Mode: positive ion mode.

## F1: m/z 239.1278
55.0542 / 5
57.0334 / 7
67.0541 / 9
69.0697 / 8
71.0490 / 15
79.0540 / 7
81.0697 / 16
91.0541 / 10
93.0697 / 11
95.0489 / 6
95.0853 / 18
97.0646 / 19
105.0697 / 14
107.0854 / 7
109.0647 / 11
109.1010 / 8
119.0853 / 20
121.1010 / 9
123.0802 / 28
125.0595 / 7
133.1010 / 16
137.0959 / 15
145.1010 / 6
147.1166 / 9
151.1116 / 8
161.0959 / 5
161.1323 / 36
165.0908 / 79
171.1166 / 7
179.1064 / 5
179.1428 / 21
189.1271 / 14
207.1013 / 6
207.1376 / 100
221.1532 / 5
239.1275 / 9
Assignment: Likely formula C13H18O4 ([M+H]+, ion C13H19O4+). Estimated probability 0.71. Retention 529 s.
Peak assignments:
- 239.1275 = precursor
- 207.1013 = C12H15O3+ loss of CH4O
- 179.1064 = C11H15O2+ loss of C2H4O2
- 165.0908 = C10H13O2+ loss of C3H6O2
- 161.1323 = C12H17+ loss of CH2O4
- 161.0959 = C11H13O+ loss of C2H6O3
- 151.1116 = C10H15O+ loss of C3H4O3
- 147.1166 = C11H15+ loss of C2H4O4
- 145.1010 = C11H13+ loss of C2H6O4
- 137.0959 = C9H13O+
- 133.1010 = C10H13+
- 125.0595 = C7H9O2+
- 123.0802 = C8H11O+
- 121.1010 = C9H13+
- 119.0853 = C9H11+
- 109.1010 = C8H13+
- 109.0647 = C7H9O+
- 107.0854 = C8H11+
- 105.0697 = C8H9+
- 97.0646 = C6H9O+
- 95.0853 = C7H11+
- 95.0489 = C6H7O+
- 93.0697 = C7H9+
- 91.0541 = C7H7+
- 81.0697 = C6H9+
- 79.0540 = C6H7+
- 71.0490 = C4H7O+
- 69.0697 = C5H9+
- 67.0541 = C5H7+
- 57.0334 = C3H5O+
- 55.0542 = C4H7+

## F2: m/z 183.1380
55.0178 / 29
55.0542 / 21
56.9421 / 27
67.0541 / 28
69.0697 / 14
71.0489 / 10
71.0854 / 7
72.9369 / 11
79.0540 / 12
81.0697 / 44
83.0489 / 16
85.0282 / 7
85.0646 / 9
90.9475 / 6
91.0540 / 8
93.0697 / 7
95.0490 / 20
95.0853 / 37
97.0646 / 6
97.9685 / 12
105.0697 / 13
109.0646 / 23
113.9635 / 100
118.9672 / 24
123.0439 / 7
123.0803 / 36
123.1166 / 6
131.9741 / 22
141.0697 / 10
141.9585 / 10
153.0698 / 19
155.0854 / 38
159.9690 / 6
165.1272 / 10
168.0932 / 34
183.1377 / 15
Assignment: Likely formula C11H18O2 ([M+H]+, ion C11H19O2+). Estimated probability 0.87. Retention 521 s.
Peak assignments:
- 183.1377 = precursor
- 165.1272 = C11H17O+ loss of H2O
- 123.1166 = C9H15+ loss of C2H4O2
- 123.0803 = C8H11O+ loss of C3H8O
- 109.0646 = C7H9O+ loss of C4H10O
- 105.0697 = C8H9+ loss of C3H10O2
- 97.0646 = C6H9O+ loss of C5H10O
- 95.0853 = C7H11+ loss of C4H8O2
- 95.0490 = C6H7O+ loss of C5H12O
- 93.0697 = C7H9+ loss of C4H10O2
- 91.0540 = C7H7+ loss of C4H12O2
- 85.0646 = C5H9O+ loss of C6H10O
- 85.0282 = C4H5O2+ loss of C7H14
- 83.0489 = C5H7O+
- 81.0697 = C6H9+
- 79.0540 = C6H7+
- 71.0854 = C5H11+
- 71.0489 = C4H7O+
- 69.0697 = C5H9+
- 67.0541 = C5H7+
- 55.0542 = C4H7+
- 55.0178 = C3H3O+

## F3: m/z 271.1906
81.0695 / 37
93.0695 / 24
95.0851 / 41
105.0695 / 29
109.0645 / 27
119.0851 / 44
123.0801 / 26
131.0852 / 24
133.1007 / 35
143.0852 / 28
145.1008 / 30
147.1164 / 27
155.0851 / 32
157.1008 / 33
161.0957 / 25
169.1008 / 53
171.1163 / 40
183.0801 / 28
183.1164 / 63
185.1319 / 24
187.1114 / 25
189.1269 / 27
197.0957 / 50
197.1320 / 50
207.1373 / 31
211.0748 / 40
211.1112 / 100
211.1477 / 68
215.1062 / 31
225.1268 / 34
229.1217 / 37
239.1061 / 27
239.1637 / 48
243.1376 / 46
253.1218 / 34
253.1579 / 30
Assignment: Ion formula probably C15H27O4+. This ion alone may not settle the call. Estimated probability 0.68. Retention 517 s.
Peak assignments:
- 239.1637 = C14H23O3+ loss of CH4O
- 207.1373 = C13H19O2+ loss of C2H8O2
- 189.1269 = C13H17O+ loss of C2H10O3
- 187.1114 = C13H15O+ loss of C2H12O3
- 185.1319 = C14H17+ loss of CH10O4
- 183.1164 = C14H15+ loss of CH12O4
- 171.1163 = C13H15+
- 169.1008 = C13H13+
- 157.1008 = C12H13+
- 155.0851 = C12H11+
- 147.1164 = C11H15+
- 145.1008 = C11H13+
- 143.0852 = C11H11+
- 133.1007 = C10H13+
- 131.0852 = C10H11+
- 123.0801 = C8H11O+
- 119.0851 = C9H11+
- 109.0645 = C7H9O+
- 105.0695 = C8H9+
- 95.0851 = C7H11+
- 93.0695 = C7H9+
- 81.0695 = C6H9+

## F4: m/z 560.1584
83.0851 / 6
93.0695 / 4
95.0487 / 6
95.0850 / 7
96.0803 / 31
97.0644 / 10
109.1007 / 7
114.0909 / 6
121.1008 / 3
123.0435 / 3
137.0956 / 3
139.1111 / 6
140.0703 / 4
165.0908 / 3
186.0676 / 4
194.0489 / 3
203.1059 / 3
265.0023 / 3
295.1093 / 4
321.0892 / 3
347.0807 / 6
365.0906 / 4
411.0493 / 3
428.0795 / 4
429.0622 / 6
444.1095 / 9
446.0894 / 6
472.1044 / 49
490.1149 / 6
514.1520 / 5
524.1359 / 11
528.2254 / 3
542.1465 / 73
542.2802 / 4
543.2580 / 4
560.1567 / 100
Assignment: Precursor loses H2O to 542.1465, 2 H2O to 524.1359. Ranked ion formulas (unconfirmed): C27H30NO10S+ 0.77; C18H35KNO16+ 0.13. If right, neutral C27H29NO10S, [M+H]+. If C27H30NO10S+: peaks explained: 542.1465 C27H28NO9S+, 524.1359 C27H26NO8S+, 514.1520 C26H28NO8S+, 490.1149 C23H24NO9S+, 472.1044 C23H22NO8S+, 446.0894 C21H20NO8S+, 444.1095 C22H22NO7S+, 429.0622 C21H17O8S+, 428.0795 C21H18NO7S+, 165.0908 C10H13O2+, 140.0703 C7H10NO2+, 139.1111 C9H15O+, 137.0956 C9H13O+, 121.1008 C9H13+, 114.0909 C6H12NO+, 109.1007 C8H13+, 97.0644 C6H9O+, 96.0803 C6H10N+, 95.0850 C7H11+, 95.0487 C6H7O+, 93.0695 C7H9+, 83.0851 C6H11+. Retention 534 s.

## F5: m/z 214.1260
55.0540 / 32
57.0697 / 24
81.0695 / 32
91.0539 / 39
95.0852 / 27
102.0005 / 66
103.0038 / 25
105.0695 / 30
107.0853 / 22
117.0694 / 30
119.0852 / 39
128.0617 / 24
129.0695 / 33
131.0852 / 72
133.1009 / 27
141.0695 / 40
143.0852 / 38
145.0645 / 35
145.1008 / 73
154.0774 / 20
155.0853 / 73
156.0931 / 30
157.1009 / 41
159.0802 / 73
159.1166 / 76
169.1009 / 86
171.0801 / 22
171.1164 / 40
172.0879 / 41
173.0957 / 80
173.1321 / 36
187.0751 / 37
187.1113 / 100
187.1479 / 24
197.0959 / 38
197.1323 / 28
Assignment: Ion formula C11H20NOS+; adduct and structure open. Much of the strong signal is not assigned to this ion. Retention 535 s.

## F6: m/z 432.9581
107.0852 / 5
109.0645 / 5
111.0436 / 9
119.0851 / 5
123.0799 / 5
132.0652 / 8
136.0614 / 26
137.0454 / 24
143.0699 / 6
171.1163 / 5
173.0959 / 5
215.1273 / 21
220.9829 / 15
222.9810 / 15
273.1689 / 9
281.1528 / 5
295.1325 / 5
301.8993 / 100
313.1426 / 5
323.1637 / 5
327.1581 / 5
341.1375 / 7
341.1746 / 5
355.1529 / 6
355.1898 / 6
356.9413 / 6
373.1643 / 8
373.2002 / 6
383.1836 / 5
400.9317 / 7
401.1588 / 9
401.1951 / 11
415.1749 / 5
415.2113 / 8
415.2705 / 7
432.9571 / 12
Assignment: By mass alone: 143.0699 C7H11O3+, 137.0454 C5H5N4O+, 136.0614 C5H6N5+, 132.0652 C5H10NO3+, 119.0851 C9H11+, 111.0436 C6H7O2+. Retention 520 s.

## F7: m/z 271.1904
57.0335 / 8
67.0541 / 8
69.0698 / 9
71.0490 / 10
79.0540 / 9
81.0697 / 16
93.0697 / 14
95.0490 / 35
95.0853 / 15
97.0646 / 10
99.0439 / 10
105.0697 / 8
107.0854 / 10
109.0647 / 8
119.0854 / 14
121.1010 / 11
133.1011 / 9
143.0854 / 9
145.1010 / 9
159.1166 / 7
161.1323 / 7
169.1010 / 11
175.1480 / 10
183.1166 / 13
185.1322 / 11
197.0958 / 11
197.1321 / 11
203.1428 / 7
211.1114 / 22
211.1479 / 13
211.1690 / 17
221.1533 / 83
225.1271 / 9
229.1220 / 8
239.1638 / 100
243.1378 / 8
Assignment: Likely formula C15H26O4 ([M+H]+, ion C15H27O4+). Estimated probability 0.86. Retention 537 s.
Peak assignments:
- 239.1638 = C14H23O3+ loss of CH4O
- 221.1533 = C14H21O2+ loss of CH6O2
- 211.1690 = C13H23O2+ loss of C2H4O2
- 203.1428 = C14H19O+ loss of CH8O3
- 185.1322 = C14H17+ loss of CH10O4
- 183.1166 = C14H15+ loss of CH12O4
- 175.1480 = C13H19+ loss of C2H8O4
- 169.1010 = C13H13+
- 161.1323 = C12H17+
- 159.1166 = C12H15+
- 145.1010 = C11H13+
- 143.0854 = C11H11+
- 133.1011 = C10H13+
- 121.1010 = C9H13+
- 119.0854 = C9H11+
- 109.0647 = C7H9O+
- 107.0854 = C8H11+
- 105.0697 = C8H9+
- 99.0439 = C5H7O2+
- 97.0646 = C6H9O+
- 95.0853 = C7H11+
- 95.0490 = C6H7O+
- 93.0697 = C7H9+
- 81.0697 = C6H9+
- 79.0540 = C6H7+
- 71.0490 = C4H7O+
- 69.0698 = C5H9+
- 67.0541 = C5H7+
- 57.0335 = C3H5O+

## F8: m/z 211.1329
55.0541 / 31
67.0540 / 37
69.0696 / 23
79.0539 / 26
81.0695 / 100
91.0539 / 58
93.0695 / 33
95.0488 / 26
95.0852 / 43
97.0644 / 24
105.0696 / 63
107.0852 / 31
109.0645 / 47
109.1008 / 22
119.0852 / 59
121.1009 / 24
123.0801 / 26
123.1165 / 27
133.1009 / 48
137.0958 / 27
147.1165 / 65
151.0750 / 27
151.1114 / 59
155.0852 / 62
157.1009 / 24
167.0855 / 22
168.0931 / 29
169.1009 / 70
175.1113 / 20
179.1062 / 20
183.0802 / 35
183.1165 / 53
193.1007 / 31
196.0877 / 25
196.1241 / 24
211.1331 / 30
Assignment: Likely formula C12H18O3 ([M+H]+, ion C12H19O3+). Estimated probability 0.85. Retention 517 s.
Peak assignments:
- 211.1331 = precursor
- 179.1062 = C11H15O2+ loss of CH4O
- 175.1113 = C12H15O+ loss of 2 H2O
- 157.1009 = C12H13+ loss of 3 H2O
- 151.1114 = C10H15O+ loss of C2H4O2
- 151.0750 = C9H11O2+ loss of C3H8O
- 147.1165 = C11H15+ loss of CH2O2 + H2O
- 137.0958 = C9H13O+ loss of C3H6O2
- 133.1009 = C10H13+ loss of C2H6O3
- 123.1165 = C9H15+ loss of C3H4O3
- 123.0801 = C8H11O+ loss of C4H8O2
- 121.1009 = C9H13+ loss of C3H6O3
- 119.0852 = C9H11+ loss of C3H8O3
- 109.1008 = C8H13+
- 109.0645 = C7H9O+
- 107.0852 = C8H11+
- 105.0696 = C8H9+
- 97.0644 = C6H9O+
- 95.0852 = C7H11+
- 95.0488 = C6H7O+
- 93.0695 = C7H9+
- 91.0539 = C7H7+
- 81.0695 = C6H9+
- 79.0539 = C6H7+
- 69.0696 = C5H9+
- 67.0540 = C5H7+
- 55.0541 = C4H7+
Candidates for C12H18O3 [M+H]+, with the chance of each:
- 0.16 Jasmonic acid, CCC=CCC1C(=O)CCC1CC(=O)O
- 0.03 12-methyl-1-oxacyclododec-9-ene-2,11-dione, CC1OC(=O)CCCCCCC=CC1=O
- 0.03 CC1CC2OC3OC(=O)CC3C2C1(C)C
- 0.78 other

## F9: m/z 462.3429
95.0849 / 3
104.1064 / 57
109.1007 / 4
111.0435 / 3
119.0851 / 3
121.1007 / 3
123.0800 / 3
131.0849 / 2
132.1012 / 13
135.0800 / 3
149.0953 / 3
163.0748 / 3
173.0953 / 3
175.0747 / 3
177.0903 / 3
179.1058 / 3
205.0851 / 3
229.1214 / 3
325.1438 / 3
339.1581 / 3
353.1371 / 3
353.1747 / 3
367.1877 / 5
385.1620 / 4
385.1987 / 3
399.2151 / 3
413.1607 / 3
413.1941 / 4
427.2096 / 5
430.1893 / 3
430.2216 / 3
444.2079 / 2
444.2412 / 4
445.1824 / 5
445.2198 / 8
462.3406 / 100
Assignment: Likely LDGCC 14:0, CCCCCCCCCCCCCC(=O)OCC(O)COC(OCC[N+](C)(C)C)C(=O)[O-] or a close isomer (C24H47NO7, [M+H]+). Estimated probability 0.71. Retention 529 s.
Peak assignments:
- 462.3406 = precursor
- 229.1214 = C15H17O2+
- 205.0851 = C12H13O3+
- 179.1058 = C11H15O2+
- 177.0903 = C11H13O2+
- 175.0747 = C11H11O2+
- 173.0953 = C12H13O+
- 163.0748 = C10H11O2+
- 149.0953 = C10H13O+
- 135.0800 = C9H11O+
- 132.1012 = C6H14NO2+
- 131.0849 = C10H11+
- 123.0800 = C8H11O+
- 121.1007 = C9H13+
- 119.0851 = C9H11+
- 111.0435 = C6H7O2+
- 109.1007 = C8H13+
- 104.1064 = C5H14NO+
- 95.0849 = C7H11+
Candidates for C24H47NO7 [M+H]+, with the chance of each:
- 0.12 LDGCC 14:0, CCCCCCCCCCCCCC(=O)OCC(O)COC(OCC[N+](C)(C)C)C(=O)[O-]
- 0.88 other

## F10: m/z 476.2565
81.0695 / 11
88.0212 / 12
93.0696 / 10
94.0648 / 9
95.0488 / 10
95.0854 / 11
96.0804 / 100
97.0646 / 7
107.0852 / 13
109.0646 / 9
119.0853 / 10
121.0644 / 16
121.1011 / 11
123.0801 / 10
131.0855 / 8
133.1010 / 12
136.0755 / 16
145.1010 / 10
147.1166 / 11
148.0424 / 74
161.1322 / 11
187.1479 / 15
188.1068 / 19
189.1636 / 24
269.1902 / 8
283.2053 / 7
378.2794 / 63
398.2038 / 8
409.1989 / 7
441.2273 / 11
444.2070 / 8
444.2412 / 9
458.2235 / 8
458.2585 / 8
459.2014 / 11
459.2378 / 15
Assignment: Precursor loses H3PO4 to 378.2794. By mass alone: 161.1322 C12H17+, 147.1166 C11H15+, 145.1010 C11H13+, 136.0755 C8H10NO+, 133.1010 C10H13+, 131.0855 C10H11+, 123.0801 C8H11O+, 121.1011 C9H13+, 121.0644 C8H9O+, 119.0853 C9H11+, 109.0646 C7H9O+, 107.0852 C8H11+, 97.0646 C6H9O+, 96.0804 C6H10N+, 95.0854 C7H11+, 95.0488 C6H7O+, 94.0648 C6H8N+, 93.0696 C7H9+, 81.0695 C6H9+. Retention 537 s.

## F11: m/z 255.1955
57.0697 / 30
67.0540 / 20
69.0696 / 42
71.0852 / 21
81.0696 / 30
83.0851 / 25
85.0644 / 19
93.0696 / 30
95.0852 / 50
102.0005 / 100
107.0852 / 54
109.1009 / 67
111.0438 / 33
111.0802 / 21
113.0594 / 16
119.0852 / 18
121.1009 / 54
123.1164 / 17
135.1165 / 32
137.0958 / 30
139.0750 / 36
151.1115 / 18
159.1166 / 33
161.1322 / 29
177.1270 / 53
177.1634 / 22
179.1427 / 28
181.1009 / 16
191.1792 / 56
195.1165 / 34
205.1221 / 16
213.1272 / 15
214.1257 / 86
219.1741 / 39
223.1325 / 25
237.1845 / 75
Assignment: Likely formula C15H26O3 ([M+H]+, ion C15H27O3+). Estimated probability 0.82. Retention 533 s.
Peak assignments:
- 237.1845 = C15H25O2+ loss of H2O
- 219.1741 = C15H23O+ loss of 2 H2O
- 191.1792 = C14H23+ loss of CH2O2 + H2O
- 179.1427 = C12H19O+ loss of C3H8O2
- 177.1634 = C13H21+ loss of C2H6O3
- 177.1270 = C12H17O+ loss of C3H10O2
- 161.1322 = C12H17+ loss of C3H10O3
- 159.1166 = C12H15+ loss of C3H12O3
- 151.1115 = C10H15O+
- 139.0750 = C8H11O2+
- 137.0958 = C9H13O+
- 135.1165 = C10H15+
- 123.1164 = C9H15+
- 121.1009 = C9H13+
- 119.0852 = C9H11+
- 113.0594 = C6H9O2+
- 111.0802 = C7H11O+
- 111.0438 = C6H7O2+
- 109.1009 = C8H13+
- 107.0852 = C8H11+
- 95.0852 = C7H11+
- 93.0696 = C7H9+
- 85.0644 = C5H9O+
- 83.0851 = C6H11+
- 81.0696 = C6H9+
- 71.0852 = C5H11+
- 69.0696 = C5H9+
- 67.0540 = C5H7+
- 57.0697 = C4H9+

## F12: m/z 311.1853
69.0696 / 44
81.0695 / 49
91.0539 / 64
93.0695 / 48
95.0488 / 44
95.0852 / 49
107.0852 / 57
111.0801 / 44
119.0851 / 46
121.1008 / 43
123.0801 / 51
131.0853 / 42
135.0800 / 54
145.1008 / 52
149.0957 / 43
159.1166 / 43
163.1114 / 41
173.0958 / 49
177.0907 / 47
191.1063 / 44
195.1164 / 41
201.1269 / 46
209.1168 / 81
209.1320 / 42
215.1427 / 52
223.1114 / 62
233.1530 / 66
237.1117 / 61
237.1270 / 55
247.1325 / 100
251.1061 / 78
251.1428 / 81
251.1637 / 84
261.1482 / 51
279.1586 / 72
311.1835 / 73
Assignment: Likely formula C17H26O5 ([M+H]+, ion C17H27O5+). Estimated probability 0.78. Retention 528 s.
Peak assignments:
- 311.1835 = precursor
- 279.1586 = C16H23O4+ loss of CH4O
- 261.1482 = C16H21O3+ loss of CH6O2
- 251.1637 = C15H23O3+ loss of C2H4O2
- 247.1325 = C15H19O3+ loss of C2H8O2
- 237.1117 = C13H17O4+ loss of C4H10O
- 233.1530 = C15H21O2+ loss of C2H6O3
- 223.1114 = C16H15O+ loss of CH12O4
- 215.1427 = C15H19O+ loss of C2H8O4
- 209.1320 = C16H17+
- 209.1168 = C12H17O3+
- 201.1269 = C14H17O+
- 195.1164 = C15H15+
- 191.1063 = C12H15O2+
- 177.0907 = C11H13O2+
- 163.1114 = C11H15O+
- 159.1166 = C12H15+
- 149.0957 = C10H13O+
- 145.1008 = C11H13+
- 135.0800 = C9H11O+
- 131.0853 = C10H11+
- 123.0801 = C8H11O+
- 121.1008 = C9H13+
- 119.0851 = C9H11+
- 111.0801 = C7H11O+
- 107.0852 = C8H11+
- 95.0852 = C7H11+
- 95.0488 = C6H7O+
- 93.0695 = C7H9+
- 91.0539 = C7H7+
- 81.0695 = C6H9+
- 69.0696 = C5H9+

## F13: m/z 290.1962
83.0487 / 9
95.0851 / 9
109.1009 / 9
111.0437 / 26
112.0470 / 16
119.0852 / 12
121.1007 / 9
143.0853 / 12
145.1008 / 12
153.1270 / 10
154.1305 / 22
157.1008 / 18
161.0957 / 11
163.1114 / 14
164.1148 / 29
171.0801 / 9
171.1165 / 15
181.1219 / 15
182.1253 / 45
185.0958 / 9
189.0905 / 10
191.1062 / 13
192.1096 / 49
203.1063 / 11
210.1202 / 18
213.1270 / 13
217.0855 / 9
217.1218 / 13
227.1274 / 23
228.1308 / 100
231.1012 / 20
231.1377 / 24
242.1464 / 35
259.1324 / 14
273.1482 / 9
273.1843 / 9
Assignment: Likely formula C14H24O5 ([M+NH4]+, ion C14H28NO5+). Much of the strong signal is not assigned to this ion. Retention 526 s.

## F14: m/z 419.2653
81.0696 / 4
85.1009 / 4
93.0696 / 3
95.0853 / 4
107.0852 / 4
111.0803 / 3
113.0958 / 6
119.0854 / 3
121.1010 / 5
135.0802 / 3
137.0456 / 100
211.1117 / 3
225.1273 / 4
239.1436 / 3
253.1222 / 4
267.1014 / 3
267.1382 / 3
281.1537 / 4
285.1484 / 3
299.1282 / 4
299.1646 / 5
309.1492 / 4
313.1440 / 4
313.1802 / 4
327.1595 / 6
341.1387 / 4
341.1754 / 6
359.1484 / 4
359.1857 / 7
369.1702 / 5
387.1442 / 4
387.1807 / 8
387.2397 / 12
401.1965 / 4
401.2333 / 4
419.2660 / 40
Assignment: Ion formula probably C22H35N4O4+. Estimated probability 0.64. Retention 528 s.
Peak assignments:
- 419.2660 = precursor
- 281.1537 = C19H21O2+
- 137.0456 = C5H5N4O+
- 121.1010 = C9H13+
- 113.0958 = C7H13O+
- 85.1009 = C6H13+
- 81.0696 = C6H9+

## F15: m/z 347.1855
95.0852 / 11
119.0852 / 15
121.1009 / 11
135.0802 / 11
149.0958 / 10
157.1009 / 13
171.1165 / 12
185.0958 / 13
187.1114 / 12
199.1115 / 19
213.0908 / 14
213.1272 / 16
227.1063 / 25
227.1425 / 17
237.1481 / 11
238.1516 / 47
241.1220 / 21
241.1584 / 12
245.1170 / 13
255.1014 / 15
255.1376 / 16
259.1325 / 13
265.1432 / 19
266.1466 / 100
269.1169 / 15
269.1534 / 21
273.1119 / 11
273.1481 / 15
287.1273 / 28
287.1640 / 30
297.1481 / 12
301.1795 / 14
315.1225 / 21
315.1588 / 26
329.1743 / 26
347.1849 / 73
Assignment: Ion formula C20H27O5+; adduct and structure open. Estimated probability 0.99. Retention 519 s.
Peak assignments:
- 347.1849 = precursor
- 329.1743 = C20H25O4+ loss of H2O
- 315.1588 = C19H23O4+ loss of CH4O
- 301.1795 = C19H25O3+ loss of CH2O2
- 297.1481 = C19H21O3+ loss of CH6O2
- 287.1640 = C18H23O3+ loss of C2H4O2
- 287.1273 = C17H19O4+ loss of C3H8O
- 273.1481 = C17H21O3+ loss of C3H6O2
- 273.1119 = C16H17O4+ loss of C4H10O
- 269.1534 = C18H21O2+ loss of C2H6O3
- 269.1169 = C17H17O3+ loss of C3H10O2
- 265.1432 = C15H21O4+ loss of C5H6O
- 259.1325 = C16H19O3+ loss of C4H8O2
- 255.1376 = C17H19O2+ loss of C3H8O3
- 245.1170 = C15H17O3+
- 241.1584 = C17H21O+
- 241.1220 = C16H17O2+
- 237.1481 = C14H21O3+
- 227.1425 = C16H19O+
- 227.1063 = C15H15O2+
- 213.1272 = C15H17O+
- 213.0908 = C14H13O2+
- 199.1115 = C14H15O+
- 187.1114 = C13H15O+
- 185.0958 = C13H13O+
- 171.1165 = C13H15+
- 157.1009 = C12H13+
- 149.0958 = C10H13O+
- 135.0802 = C9H11O+
- 121.1009 = C9H13+
- 119.0852 = C9H11+
- 95.0852 = C7H11+

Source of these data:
MS platform: Orbitrap Fusion Lumos
This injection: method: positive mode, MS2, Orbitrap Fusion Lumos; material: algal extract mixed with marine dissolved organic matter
Project: DOM LCMS-Interlab Study 2021 Lab5, version 2
